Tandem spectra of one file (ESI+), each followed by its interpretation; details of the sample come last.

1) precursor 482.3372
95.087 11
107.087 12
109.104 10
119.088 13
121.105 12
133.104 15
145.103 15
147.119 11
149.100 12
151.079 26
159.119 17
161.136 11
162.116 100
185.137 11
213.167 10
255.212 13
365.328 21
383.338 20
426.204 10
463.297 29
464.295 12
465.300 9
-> Ion formula probably C27H48NO4S+. A better scan would help confirm this. Confidence 0.63. tR 5.5 min.
Fragment ions: 95.087 = C7H11+; 107.087 = C8H11+; 133.104 = C7H17S+; 145.103 = C11H13+; 149.100 = C7H17OS+; 151.079 = C6H15O2S+; 159.119 = C12H15+; 161.136 = C9H21S+; 185.137 = C11H21S+; 365.328 = C24H45S+; 383.338 = C24H47OS+ (loss of C3HNO3)

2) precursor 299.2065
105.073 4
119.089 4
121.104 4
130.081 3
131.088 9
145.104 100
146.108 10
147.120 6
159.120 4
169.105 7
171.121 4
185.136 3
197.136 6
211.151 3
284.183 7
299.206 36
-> Candidate ion formulas, none certain: C17H31O2S+ 0.15. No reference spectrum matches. tR 5.6 min.

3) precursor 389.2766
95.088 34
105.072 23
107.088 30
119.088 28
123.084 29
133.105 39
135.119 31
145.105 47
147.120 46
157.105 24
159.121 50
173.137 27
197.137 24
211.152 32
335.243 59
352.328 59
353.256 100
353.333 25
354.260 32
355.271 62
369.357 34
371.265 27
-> Mass differences fit H2O to 371.265, 2 H2O to 353.256, 3 H2O to 335.243. Low-mass fragments fit 95.088 C7H11+. No formula scored well. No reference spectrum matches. tR 5.6 min.

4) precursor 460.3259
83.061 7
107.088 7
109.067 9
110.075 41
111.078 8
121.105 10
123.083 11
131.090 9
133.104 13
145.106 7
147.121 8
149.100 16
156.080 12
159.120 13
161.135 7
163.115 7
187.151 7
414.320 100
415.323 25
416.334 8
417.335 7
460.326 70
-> Mass differences fit CH2O2 to 414.320. Low-mass fragments fit 109.067 C7H9O+, 107.088 C8H11+. No formula scored well. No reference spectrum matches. tR 5.6 min.

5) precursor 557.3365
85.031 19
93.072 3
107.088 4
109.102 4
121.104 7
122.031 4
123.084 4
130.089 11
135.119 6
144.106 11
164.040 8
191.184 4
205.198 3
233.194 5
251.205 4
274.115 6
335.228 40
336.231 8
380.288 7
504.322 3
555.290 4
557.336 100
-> Low-mass fragments fit 135.119 C10H15+, 107.088 C8H11+, 93.072 C7H9+. No formula scored well. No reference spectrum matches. tR 5.6 min.

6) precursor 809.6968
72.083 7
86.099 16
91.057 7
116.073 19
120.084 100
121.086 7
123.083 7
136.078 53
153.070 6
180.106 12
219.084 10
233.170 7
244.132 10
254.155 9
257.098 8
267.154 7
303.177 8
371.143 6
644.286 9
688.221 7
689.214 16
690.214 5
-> Low-mass fragments fit 116.073 C5H10NO2+, 72.083 C4H10N+. No formula scored well. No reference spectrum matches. tR 5.6 min.

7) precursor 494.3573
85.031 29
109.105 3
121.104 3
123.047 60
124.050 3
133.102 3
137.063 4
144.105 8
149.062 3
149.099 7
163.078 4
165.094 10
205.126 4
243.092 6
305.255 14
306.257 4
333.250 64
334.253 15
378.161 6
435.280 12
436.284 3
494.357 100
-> Mass differences fit C3H9N to 435.280. Low-mass fragments fit 85.031 C4H5O2+. No formula scored well. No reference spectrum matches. tR 5.6 min.

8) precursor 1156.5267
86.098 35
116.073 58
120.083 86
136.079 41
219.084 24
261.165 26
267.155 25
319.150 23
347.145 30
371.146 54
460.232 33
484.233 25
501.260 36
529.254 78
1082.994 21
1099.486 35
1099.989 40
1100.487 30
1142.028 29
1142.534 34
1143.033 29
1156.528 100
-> Low-mass fragments fit 86.098 C5H12N+. Often a marker: 86.098 (leucine or isoleucine immonium); isomers are possible. No formula scored well. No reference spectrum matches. tR 5.6 min.

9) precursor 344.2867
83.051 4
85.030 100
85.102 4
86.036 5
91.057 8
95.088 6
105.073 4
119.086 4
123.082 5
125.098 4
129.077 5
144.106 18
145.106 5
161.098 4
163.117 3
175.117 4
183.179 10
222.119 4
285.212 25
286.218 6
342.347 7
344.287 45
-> Mass differences fit C3H9N to 285.212. Low-mass fragments fit 85.030 C4H5O2+. No formula scored well. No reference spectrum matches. tR 5.6 min.

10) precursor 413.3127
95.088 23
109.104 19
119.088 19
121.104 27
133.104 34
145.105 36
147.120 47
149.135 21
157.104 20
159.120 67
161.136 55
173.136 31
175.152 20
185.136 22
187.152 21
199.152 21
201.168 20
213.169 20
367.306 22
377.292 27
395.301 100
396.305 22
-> Mass differences fit H2O to 395.301, 2 H2O to 377.292, CH2O2 to 367.306. Low-mass fragments fit 121.104 C9H13+, 95.088 C7H11+. Candidate ion formulas, none certain: C24H45O3S+ 0.13. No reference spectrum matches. tR 5.7 min.

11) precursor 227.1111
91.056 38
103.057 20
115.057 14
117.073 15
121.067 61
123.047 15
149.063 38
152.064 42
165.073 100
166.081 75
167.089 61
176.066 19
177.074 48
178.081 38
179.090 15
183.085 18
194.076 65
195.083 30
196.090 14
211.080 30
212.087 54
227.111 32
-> Mass differences fit CH4O to 195.083, C2H4O2 to 167.089, C6H6 to 149.063. Candidate ion formulas, none certain: C12H19O2S+ 0.88. Assuming C12H19O2S+: assigned ions: 211.080 C11H15O2S+, 195.083 C11H15OS+, 183.085 C10H15OS+, 179.090 C11H15S+, 177.074 C11H13S+, 167.089 C10H15S+, 165.073 C10H13S+, 149.063 C6H13O2S+, 123.047 C4H11O2S+, 121.067 C5H13OS+, 117.073 C6H13S+, 115.057 C6H11S+, 103.057 C5H11S+. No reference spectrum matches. tR 5.8 min.

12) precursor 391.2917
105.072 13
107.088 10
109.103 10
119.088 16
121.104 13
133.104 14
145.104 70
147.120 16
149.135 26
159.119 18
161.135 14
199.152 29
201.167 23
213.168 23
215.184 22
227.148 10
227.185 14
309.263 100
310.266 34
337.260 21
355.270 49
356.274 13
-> Mass differences fit 2 H2O to 355.270, 3 H2O to 337.260. Low-mass fragments fit 121.104 C9H13+, 109.103 C8H13+, 107.088 C8H11+. Candidate ion formulas, none certain: C21H43O4S+ 0.17. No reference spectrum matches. tR 5.8 min.

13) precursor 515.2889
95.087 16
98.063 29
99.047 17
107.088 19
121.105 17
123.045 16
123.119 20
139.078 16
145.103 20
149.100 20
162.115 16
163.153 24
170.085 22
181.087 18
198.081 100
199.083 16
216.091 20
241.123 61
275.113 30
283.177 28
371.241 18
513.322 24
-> Ion formula probably C26H43O10+. Much of the strong signal is not assigned to this ion. tR 5.8 min.

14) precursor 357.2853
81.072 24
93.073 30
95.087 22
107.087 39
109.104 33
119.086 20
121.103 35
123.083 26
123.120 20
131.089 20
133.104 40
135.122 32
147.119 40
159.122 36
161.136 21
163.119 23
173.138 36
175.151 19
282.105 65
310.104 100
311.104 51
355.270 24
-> Low-mass fragments fit 123.083 C8H11O+, 121.103 C9H13+, 107.087 C8H11+, 95.087 C7H11+. No formula scored well. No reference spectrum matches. tR 5.8 min.

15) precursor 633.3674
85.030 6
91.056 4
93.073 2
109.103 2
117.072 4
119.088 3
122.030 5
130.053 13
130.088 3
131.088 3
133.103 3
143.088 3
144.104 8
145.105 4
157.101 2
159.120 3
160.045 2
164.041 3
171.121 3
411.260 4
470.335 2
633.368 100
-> Low-mass fragments fit 109.103 C8H13+, 85.030 C4H5O2+. No formula scored well. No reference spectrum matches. tR 5.9 min.

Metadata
Organism or sample type: Mus musculus
Instrument: maXis
Preparation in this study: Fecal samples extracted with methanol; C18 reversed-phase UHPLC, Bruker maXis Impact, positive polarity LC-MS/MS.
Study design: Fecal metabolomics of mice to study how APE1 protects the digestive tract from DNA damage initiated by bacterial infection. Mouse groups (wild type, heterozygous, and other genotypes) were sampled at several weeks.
This injection: material: feces; method: C18 RP-UHPLC, positive mode, maXis Impact; extract: methanol
Title: SEED Mouse Fecal
Repository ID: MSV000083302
